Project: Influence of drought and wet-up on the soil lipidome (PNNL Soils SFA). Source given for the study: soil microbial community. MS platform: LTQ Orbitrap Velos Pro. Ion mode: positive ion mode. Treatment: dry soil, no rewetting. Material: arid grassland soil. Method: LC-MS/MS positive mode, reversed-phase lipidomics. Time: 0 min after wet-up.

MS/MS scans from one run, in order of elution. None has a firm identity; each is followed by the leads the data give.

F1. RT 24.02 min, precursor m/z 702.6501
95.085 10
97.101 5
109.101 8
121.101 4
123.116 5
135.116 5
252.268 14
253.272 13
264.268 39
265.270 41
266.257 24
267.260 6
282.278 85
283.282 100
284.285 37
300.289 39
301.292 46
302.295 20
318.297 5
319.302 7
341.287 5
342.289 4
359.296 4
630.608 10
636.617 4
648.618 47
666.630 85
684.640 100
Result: The ion is C42H86NO6+. The selected precursor is its M+2 isotope peak.

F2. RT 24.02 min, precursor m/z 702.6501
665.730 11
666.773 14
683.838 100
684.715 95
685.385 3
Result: The ion is C42H86NO6+. The selected precursor is its M+2 isotope peak.

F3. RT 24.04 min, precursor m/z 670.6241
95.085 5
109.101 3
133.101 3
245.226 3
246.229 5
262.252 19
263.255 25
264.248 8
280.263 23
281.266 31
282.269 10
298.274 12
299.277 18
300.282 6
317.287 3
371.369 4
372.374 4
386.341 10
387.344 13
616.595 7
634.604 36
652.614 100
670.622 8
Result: Mass differences fit H2O to 652.614, 2 H2O to 634.604.

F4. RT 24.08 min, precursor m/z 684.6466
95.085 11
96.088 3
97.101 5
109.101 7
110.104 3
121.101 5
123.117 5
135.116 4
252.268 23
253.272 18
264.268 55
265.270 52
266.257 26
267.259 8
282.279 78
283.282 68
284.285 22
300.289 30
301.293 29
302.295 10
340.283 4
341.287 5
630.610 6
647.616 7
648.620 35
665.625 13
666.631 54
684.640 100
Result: Low-mass fragments fit 135.116 C10H15+, 123.117 C9H15+, 121.101 C9H13+, 109.101 C8H13+, 97.101 C7H13+, 95.085 C7H11+.

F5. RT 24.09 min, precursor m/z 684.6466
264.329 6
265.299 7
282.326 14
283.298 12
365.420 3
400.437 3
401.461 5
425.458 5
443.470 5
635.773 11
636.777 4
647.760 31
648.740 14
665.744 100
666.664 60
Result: Tentative composition C42H86NO5+. This scan alone may not settle the call. Much of the strong signal is not assigned to this ion.

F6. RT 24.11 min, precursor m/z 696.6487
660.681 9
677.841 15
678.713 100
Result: Tentative composition C43H86NO5+. Much of the strong signal is not assigned to this ion.

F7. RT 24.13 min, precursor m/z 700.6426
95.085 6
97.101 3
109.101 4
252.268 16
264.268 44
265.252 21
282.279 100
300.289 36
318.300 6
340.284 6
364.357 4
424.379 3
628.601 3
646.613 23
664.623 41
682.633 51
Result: C42H86NO6+; most likely C42H85NO6 as [M+H]+. No structure assigned. (p = 0.99).
Peak formulas, by exact mass: m/z 682.633 C42H84NO5+ (H2O lost); m/z 664.623 C42H82NO4+ (2 H2O lost); m/z 646.613 C42H80NO3+ (3 H2O lost); m/z 364.357 C24H46NO+; m/z 340.284 C20H38NO3+; m/z 318.300 C18H40NO3+; m/z 300.289 C18H38NO2+; m/z 282.279 C18H36NO+; m/z 265.252 C18H33O+; m/z 264.268 C18H34N+; m/z 252.268 C17H34N+; m/z 109.101 C8H13+; m/z 95.085 C7H11+

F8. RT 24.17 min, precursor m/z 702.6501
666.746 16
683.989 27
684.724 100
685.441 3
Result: The ion is C42H86NO6+. The selected precursor is its M+2 isotope peak.

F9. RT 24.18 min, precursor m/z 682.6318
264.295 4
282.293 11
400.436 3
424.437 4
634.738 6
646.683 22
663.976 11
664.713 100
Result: Tentative composition C42H84NO5+. Much of the strong signal is not assigned to this ion.

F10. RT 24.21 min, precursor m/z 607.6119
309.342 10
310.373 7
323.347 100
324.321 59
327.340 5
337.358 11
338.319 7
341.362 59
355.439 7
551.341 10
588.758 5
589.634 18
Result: The ion is C39H79N2O2+. This scan alone may not settle the call. Much of the strong signal is not assigned to this ion.

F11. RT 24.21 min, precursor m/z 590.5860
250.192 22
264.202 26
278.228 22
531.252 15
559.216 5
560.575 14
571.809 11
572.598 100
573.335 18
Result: The ion is C39H76NO2+. This scan alone may not settle the call. Much of the strong signal is not assigned to this ion.

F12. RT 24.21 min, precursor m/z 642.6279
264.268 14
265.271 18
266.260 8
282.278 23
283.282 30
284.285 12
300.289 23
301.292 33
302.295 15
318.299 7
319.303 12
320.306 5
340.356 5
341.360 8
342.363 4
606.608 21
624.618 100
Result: The ion is C40H82NO4+. The selected precursor is its M+2 isotope peak.

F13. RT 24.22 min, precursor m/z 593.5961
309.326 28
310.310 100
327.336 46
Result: Likely CCCCCCCCCCCCCCCCCC(=O)NCCNC(=O)CCCCCCCCCCCCCCCCC or a close isomer (C38H76N2O2, [M+H]+). (p = 0.75).
Chance of each structure for C38H76N2O2 [M+H]+: CCCCCCCCCCCCCCCCCC(=O)NCCNC(=O)CCCCCCCCCCCCCCCCC (0.75); something else (0.25)
Peak formulas, by exact mass: m/z 327.336 C20H43N2O+; m/z 310.310 C20H40NO+; m/z 309.326 C20H41N2+

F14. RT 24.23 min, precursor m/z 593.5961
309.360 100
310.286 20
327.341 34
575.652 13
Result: The ion is C38H77N2O2+. This scan alone may not settle the call. Much of the strong signal is not assigned to this ion.

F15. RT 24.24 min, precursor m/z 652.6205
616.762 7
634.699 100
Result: Tentative composition C41H82NO4+. Much of the strong signal is not assigned to this ion.

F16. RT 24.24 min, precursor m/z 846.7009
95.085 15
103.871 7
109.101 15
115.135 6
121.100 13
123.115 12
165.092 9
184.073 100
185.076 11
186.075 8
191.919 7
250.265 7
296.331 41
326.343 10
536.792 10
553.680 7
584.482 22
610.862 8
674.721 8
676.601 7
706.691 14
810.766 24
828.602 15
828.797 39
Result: Low-mass fragments fit 121.100 C9H13+, 109.101 C8H13+, 95.085 C7H11+.

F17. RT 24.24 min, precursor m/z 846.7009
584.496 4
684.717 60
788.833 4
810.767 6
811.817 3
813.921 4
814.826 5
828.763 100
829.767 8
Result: Tentative composition C48H96NO10+. This scan alone may not settle the call.

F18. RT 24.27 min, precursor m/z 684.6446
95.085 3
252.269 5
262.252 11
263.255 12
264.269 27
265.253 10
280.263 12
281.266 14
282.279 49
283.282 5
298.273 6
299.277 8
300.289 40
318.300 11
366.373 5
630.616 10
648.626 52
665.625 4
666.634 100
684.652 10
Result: Tentatively the lipid Cer 42:0;O4 (C42H85NO5, [M+H]+). This scan alone may not settle the call. (p = 0.60).
Peak formulas, by exact mass: m/z 684.652 C42H86NO5+ precursor; m/z 666.634 C42H84NO4+ (H2O lost); m/z 648.626 C42H82NO3+ (2 H2O lost); m/z 630.616 C42H80NO2+ (3 H2O lost); m/z 366.373 C24H48NO+; m/z 318.300 C18H40NO3+; m/z 300.289 C18H38NO2+; m/z 298.273 C18H36NO2+; m/z 282.279 C18H36NO+; m/z 280.263 C18H34NO+; m/z 265.253 C18H33O+; m/z 264.269 C18H34N+; m/z 262.252 C18H32N+; m/z 252.269 C17H34N+

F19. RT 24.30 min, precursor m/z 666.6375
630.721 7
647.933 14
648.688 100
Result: Tentative composition C42H84NO4+. Much of the strong signal is not assigned to this ion.
